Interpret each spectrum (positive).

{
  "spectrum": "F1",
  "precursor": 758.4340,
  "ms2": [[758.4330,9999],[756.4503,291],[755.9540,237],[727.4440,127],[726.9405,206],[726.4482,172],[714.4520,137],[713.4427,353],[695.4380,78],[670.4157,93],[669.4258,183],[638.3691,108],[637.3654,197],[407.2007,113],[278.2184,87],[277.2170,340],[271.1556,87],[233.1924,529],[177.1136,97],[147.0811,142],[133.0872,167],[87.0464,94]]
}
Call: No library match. Formula candidates: C38H64NO14+ (71% of fragment height). Losses from the precursor: CO2 to 714.4520. Observed at 531 s.

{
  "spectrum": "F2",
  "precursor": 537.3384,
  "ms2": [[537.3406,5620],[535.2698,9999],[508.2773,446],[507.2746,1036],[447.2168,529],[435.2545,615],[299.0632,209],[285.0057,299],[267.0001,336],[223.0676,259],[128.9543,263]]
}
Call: Tentative composition C28H50NaO8+. This ion alone may not settle the call. Some main peaks are unassigned, so the spectrum may be mixed. Observed at 498 s.

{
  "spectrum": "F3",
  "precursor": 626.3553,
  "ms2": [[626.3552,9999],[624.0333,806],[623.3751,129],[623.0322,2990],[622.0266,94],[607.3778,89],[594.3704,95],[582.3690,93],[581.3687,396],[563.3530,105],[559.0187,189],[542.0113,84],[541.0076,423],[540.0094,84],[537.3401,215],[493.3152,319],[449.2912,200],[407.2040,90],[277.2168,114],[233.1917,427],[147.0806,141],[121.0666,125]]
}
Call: Tentative composition C32H52NO11+. This scan alone may not settle the call. Observed at 540 s.

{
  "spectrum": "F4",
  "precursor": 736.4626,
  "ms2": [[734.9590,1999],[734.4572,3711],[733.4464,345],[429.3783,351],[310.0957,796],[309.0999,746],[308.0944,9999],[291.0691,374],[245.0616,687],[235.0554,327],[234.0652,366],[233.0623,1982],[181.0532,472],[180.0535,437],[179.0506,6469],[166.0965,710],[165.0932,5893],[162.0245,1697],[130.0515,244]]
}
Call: Likely formula C39H65N3O8S ([M+H]+, ion C39H66N3O8S+). This scan alone may not settle the call. Observed at 482 s.
Peaks:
- 165.0932 C10H13O2+
- 162.0245 C5H8NO3S+

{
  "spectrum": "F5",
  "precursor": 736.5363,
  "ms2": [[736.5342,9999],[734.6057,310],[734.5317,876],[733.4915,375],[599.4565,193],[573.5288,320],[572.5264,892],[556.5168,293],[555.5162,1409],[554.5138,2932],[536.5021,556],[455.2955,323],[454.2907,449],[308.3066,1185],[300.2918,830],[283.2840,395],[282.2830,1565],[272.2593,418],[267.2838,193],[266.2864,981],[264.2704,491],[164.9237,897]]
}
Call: Tentatively the lipid HexCer 34:2;O3 (C40H75NO9, [M+Na]+). This ion alone may not settle the call. Observed at 552 s.
Peaks:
- 736.5342 C40H75NNaO9+ precursor
- 572.5264 C34H70NO5+
- 554.5138 C34H68NO4+
- 536.5021 C32H67NNaO3+
- 300.2918 C18H38NO2+
- 282.2830 C18H36NO+
- 272.2593 C16H34NO2+
- 266.2864 C18H36N+

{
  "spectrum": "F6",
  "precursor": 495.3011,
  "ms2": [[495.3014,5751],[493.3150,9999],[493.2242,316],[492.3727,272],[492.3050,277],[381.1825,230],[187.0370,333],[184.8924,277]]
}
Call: Tentative composition C33H39N2O2+. This scan alone may not settle the call. Some main peaks are unassigned, so the spectrum may be mixed. Observed at 544 s.

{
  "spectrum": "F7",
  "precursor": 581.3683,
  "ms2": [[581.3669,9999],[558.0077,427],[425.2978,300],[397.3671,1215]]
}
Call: Likely formula C30H54O9 ([M+Na]+, ion C30H54NaO9+). This ion alone may not settle the call. Observed at 508 s.
Peaks:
- 581.3669 C30H54NaO9+ precursor
- 397.3671 C25H49O3+

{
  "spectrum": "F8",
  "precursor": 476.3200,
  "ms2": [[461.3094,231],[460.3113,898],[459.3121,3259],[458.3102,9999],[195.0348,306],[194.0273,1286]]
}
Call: Tentative composition C28H46NO3S+. Observed at 519 s.
Peaks:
- 458.3102 C28H44NO2S+ loss of H2O
- 194.0273 C9H8NO2S+

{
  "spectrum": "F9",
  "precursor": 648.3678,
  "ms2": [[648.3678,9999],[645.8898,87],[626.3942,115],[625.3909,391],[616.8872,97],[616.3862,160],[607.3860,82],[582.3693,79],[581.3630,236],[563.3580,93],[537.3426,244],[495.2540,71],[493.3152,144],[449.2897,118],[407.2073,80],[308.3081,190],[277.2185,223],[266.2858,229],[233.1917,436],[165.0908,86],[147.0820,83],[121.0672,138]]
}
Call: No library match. No formula scored well. Observed at 539 s.

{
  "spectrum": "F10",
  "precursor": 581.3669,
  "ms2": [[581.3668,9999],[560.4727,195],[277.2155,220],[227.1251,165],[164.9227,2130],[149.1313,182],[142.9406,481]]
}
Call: Tentative composition C30H54NaO9+. This ion alone may not settle the call. Observed at 549 s.

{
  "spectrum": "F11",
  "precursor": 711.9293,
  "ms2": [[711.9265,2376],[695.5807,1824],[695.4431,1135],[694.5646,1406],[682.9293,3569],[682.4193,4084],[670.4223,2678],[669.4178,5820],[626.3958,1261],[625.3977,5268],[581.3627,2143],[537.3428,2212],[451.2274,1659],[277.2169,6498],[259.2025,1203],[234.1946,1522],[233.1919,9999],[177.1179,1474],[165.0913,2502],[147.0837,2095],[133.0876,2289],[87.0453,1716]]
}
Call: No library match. No formula scored well. By mass alone: 87.0453 C4H7O2+. Observed at 534 s.

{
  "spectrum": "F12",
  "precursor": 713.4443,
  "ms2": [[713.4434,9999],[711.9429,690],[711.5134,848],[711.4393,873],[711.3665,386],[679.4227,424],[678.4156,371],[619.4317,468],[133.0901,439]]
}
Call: Tentative composition C36H66NaO12+. This ion alone may not settle the call. Observed at 520 s.

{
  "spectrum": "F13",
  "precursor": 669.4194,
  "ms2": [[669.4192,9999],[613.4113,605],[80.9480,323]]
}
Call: The ion is C34H62NaO11+. This ion alone may not settle the call. Observed at 500 s.

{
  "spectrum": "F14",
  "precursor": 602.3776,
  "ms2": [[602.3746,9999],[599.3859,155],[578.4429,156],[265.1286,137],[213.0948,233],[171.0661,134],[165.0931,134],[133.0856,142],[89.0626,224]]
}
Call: Tentative composition C27H56NO13+. Observed at 485 s.

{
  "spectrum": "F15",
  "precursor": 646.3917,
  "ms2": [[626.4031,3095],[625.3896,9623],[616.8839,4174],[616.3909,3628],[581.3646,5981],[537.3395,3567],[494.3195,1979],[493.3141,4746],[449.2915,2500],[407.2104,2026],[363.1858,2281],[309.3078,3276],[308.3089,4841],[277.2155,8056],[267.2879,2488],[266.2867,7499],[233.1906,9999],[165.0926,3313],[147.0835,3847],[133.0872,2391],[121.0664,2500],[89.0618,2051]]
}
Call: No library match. No formula scored well. By mass alone: 89.0618 C4H9O2+. Possible markers: 89.0618 (polyethylene glycol unit). Observed at 540 s.

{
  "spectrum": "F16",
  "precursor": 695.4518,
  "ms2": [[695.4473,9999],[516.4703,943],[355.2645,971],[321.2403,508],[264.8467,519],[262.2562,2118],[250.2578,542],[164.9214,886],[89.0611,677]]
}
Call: Tentative composition C40H64NaO8+. Observed at 554 s.

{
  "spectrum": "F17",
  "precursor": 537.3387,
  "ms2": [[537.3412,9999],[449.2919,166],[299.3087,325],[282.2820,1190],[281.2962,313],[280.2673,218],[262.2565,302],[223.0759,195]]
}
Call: Tentative composition C28H50NaO8+. This ion alone may not settle the call. Observed at 550 s.

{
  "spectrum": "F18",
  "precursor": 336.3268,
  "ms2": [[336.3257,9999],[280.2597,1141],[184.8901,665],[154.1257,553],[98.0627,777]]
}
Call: Tentative composition C22H42NO+. Observed at 532 s.

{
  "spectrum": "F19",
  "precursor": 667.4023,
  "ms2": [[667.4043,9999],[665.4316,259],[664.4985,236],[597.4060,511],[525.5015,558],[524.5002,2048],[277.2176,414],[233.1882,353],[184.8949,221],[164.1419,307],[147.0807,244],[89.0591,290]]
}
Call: Tentative composition C34H60NaO11+. This ion alone may not settle the call. Observed at 533 s.

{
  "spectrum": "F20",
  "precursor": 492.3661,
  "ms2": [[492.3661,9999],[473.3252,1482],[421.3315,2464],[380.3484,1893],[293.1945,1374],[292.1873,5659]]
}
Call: Tentative composition C27H51NNaO5+. This scan alone may not settle the call. Observed at 521 s.

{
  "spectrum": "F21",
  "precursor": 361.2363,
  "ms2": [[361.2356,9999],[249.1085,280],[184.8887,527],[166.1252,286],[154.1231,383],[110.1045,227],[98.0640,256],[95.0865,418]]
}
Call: Tentative composition C20H34NaO4+. This scan alone may not settle the call. Observed at 536 s.

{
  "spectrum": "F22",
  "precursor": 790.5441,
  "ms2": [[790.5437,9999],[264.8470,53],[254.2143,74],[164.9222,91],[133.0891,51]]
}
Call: Tentative composition C45H77NO8P+. This scan alone may not settle the call. Observed at 546 s.

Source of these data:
Organism: Homo sapiens
Mass spectrometer: maXis
Preparation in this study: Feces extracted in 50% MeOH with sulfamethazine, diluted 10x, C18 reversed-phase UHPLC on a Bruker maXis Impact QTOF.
Sample: extract: 50% methanol; method: C18 RP-UHPLC, Bruker maXis Impact; treatment: with buffer; material: feces; clinical group: HIV infection with opioid and methamphetamine addiction
Dataset: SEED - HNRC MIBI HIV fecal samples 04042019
